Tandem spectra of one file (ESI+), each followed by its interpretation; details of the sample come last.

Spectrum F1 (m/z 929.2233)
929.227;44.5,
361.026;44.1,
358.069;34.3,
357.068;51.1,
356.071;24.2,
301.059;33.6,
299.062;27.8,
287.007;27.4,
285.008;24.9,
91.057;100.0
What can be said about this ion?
No formula scored well. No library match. Observed at 11.3 min.

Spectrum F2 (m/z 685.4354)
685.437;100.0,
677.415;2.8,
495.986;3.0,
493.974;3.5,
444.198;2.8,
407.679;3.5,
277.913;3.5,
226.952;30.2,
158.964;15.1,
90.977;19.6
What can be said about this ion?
Ion formula probably C42H63NaO4P+. This ion alone may not settle the call. Observed at 13.1 min.

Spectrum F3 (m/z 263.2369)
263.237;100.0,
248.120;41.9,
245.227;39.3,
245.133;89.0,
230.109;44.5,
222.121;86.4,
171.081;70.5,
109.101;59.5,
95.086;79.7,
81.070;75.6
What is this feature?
Ion formula C18H31O+; adduct and structure open. Confidence 0.99. Observed at 10.5 min.
Fragment ions: m/z 81.070 C6H9+ | m/z 95.086 C7H11+ | m/z 109.101 C8H13+ | m/z 245.227 C18H29+ loss of H2O | m/z 263.237 C18H31O+ (precursor)

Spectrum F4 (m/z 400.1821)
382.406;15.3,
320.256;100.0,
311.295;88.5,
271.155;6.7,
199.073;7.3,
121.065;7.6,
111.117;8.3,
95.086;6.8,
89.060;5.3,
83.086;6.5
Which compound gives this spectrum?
Low-mass fragments fit 121.065 C8H9O+, 111.117 C8H15+, 95.086 C7H11+, 89.060 C4H9O2+, 83.086 C6H11+. No formula scored well. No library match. Observed at 10.6 min.

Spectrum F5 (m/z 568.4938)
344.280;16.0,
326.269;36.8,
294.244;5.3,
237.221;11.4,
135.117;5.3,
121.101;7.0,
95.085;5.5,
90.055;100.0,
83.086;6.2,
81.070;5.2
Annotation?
Ion C34H66NO5+, likely [M+H]+ of C34H65NO5; structure open. Class: Carboxylic acids and derivatives. Confidence 1.00. Observed at 12.2 min.
Fragment ions: m/z 81.070 C6H9+ | m/z 83.086 C6H11+ | m/z 90.055 C3H8NO2+ | m/z 95.085 C7H11+ | m/z 121.101 C9H13+ | m/z 135.117 C10H15+ | m/z 237.221 C16H29O+ | m/z 294.244 C18H32NO2+ | m/z 326.269 C19H36NO3+ | m/z 344.280 C19H38NO4+
Structure candidates for C34H65NO5 [M+H]+, most likely first: COC(=O)CNC(=O)CC(CCCCCCCCCCC(C)C)OC(=O)CCCCCCCCCCCC(C)C (in silico): 0.08 | CCCCCCCCCCCCCC(CC(=O)NCC(=O)OC)OC(=O)CCCCCCCCCCCC(C)C (in silico): 0.07 | none of these: 0.85

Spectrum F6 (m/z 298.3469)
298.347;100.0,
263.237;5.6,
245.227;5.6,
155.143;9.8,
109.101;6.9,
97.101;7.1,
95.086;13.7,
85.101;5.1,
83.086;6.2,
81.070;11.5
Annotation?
Ion formula probably C20H44N+. Observed at 10.5 min.

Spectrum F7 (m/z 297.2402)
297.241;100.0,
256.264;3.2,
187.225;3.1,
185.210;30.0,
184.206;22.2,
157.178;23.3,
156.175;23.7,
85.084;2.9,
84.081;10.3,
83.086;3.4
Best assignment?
Low-mass fragments fit 84.081 C5H10N+, 83.086 C6H11+. Often a marker: 84.081 (lysine or pipecolate immonium); isomers are possible. No formula scored well. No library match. Observed at 10.9 min.

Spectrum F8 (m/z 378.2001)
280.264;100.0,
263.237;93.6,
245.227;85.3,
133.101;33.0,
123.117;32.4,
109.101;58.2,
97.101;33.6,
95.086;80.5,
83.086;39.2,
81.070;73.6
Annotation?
Low-mass fragments fit 133.101 C10H13+, 123.117 C9H15+, 109.101 C8H13+, 97.101 C7H13+, 95.086 C7H11+, 83.086 C6H11+, 81.070 C6H9+. No formula scored well. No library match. Observed at 10.5 min.

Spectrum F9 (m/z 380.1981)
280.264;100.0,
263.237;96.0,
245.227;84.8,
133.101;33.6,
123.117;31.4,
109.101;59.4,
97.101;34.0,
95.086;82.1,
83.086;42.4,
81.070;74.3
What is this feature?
Low-mass fragments fit 133.101 C10H13+, 123.117 C9H15+, 109.101 C8H13+, 97.101 C7H13+, 95.086 C7H11+, 83.086 C6H11+, 81.070 C6H9+. No formula scored well. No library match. Observed at 10.5 min.

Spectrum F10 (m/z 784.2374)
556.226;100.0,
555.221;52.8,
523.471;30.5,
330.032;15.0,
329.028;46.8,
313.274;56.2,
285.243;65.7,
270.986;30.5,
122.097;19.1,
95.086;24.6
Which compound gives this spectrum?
Low-mass fragments fit 122.097 C8H12N+, 95.086 C7H11+. No formula scored well. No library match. Observed at 13.0 min.

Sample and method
Source given for the study: environmental samples
Mass spectrometer: Q Exactive
Study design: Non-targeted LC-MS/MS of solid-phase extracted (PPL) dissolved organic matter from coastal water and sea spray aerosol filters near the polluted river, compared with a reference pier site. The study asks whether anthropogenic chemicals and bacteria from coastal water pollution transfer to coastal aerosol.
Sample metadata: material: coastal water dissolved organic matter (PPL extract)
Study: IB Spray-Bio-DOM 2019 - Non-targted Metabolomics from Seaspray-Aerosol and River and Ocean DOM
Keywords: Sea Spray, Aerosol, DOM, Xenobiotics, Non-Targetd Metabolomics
